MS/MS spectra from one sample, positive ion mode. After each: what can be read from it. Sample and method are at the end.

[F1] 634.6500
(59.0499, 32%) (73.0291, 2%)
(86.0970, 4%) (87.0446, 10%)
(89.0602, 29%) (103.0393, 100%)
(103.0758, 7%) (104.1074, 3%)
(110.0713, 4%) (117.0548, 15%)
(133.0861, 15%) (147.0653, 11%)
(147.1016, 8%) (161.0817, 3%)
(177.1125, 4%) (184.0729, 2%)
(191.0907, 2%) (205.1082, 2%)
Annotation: By mass alone: 117.0548 C5H9O3+, 103.0393 C4H7O3+, 89.0602 C4H9O2+, 87.0446 C4H7O2+, 59.0499 C3H7O+. Commonly read as 89.0602 (polyethylene glycol unit), though other structures fit. tR 4.4 min.

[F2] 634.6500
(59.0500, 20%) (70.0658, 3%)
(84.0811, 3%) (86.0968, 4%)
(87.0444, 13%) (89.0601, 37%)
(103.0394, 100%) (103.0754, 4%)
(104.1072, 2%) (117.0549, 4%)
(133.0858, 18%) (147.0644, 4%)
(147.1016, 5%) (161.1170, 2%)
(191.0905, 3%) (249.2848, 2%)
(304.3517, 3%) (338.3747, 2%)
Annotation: By mass alone: 103.0394 C4H7O3+, 89.0601 C4H9O2+, 87.0444 C4H7O2+, 59.0500 C3H7O+. Commonly read as 89.0601 (polyethylene glycol unit), though other structures fit. tR 4.4 min.

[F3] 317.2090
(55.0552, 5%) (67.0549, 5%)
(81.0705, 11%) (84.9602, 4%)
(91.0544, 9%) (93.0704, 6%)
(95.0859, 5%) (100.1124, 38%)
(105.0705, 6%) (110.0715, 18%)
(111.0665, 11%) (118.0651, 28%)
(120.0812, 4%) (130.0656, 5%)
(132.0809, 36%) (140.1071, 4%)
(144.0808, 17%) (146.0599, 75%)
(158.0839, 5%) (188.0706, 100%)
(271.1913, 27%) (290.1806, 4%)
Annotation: Tentative composition C20H29O3+. This scan alone may not settle the call. Some main peaks are unassigned, so the spectrum may be mixed. tR 4.3 min.

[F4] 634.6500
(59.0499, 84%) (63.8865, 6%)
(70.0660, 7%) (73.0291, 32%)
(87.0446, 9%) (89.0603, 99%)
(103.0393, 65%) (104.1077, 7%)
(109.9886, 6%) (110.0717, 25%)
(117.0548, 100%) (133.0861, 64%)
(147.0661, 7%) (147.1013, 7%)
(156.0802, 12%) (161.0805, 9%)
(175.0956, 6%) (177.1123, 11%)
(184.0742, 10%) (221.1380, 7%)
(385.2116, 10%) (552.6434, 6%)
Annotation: By mass alone: 117.0548 C5H9O3+, 104.1077 C5H14NO+, 103.0393 C4H7O3+, 89.0603 C4H9O2+, 87.0446 C4H7O2+, 73.0291 C3H5O2+, 70.0660 C4H8N+, 59.0499 C3H7O+. Commonly read as 89.0603 (polyethylene glycol unit), though other structures fit. tR 4.3 min.

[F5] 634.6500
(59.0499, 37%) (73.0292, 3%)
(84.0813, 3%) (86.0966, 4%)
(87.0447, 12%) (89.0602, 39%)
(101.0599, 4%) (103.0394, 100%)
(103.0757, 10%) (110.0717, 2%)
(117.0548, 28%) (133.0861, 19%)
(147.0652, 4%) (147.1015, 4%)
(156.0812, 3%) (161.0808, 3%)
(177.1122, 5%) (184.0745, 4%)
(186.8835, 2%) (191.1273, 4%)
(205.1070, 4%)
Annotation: By mass alone: 117.0548 C5H9O3+, 103.0394 C4H7O3+, 89.0602 C4H9O2+, 87.0447 C4H7O2+, 59.0499 C3H7O+. Commonly read as 89.0602 (polyethylene glycol unit), though other structures fit. tR 4.3 min.

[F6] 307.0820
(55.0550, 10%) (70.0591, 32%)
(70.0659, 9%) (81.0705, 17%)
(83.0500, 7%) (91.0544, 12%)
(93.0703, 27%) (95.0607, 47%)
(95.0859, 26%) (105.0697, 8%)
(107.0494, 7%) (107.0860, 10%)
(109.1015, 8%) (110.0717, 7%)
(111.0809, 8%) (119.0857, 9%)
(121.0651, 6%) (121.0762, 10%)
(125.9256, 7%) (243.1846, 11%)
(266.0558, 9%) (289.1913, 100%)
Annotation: Tentative composition C16H11N4O3+. This scan alone may not settle the call. tR 4.4 min.

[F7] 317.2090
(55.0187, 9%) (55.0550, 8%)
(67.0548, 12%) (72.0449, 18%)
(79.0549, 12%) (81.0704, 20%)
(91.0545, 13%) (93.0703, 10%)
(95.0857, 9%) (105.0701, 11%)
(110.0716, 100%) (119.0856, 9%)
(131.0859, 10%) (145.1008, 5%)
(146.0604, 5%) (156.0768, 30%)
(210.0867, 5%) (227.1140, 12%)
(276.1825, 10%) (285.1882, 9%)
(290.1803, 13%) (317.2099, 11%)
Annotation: Tentative composition C20H29O3+. (p = 0.80). tR 4.4 min.
Peak formulas, by exact mass: 55.0187 C3H3O+; 55.0550 C4H7+; 67.0548 C5H7+; 79.0549 C6H7+; 81.0704 C6H9+; 91.0545 C7H7+; 93.0703 C7H9+; 95.0857 C7H11+; 105.0701 C8H9+; 119.0856 C9H11+; 131.0859 C10H11+; 145.1008 C11H13+; 317.2099 C20H29O3+ (precursor)

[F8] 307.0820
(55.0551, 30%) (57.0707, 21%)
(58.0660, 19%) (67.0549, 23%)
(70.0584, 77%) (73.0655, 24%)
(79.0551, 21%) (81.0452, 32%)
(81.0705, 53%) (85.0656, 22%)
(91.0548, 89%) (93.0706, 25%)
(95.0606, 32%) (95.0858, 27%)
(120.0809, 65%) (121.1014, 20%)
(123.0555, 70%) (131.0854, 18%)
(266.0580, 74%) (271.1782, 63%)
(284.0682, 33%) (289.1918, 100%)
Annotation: Tentative composition C16H11N4O3+. This scan alone may not settle the call. tR 4.3 min.

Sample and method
Organism or sample type: Papio
Instrument: Q Exactive
Preparation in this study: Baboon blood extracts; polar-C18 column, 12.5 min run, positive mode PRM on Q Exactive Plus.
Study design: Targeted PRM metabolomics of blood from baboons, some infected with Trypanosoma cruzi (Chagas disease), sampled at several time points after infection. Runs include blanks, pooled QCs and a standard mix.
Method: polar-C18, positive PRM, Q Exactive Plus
Material: blood
Title: Massive UTEP BB Pos PRM 04192019
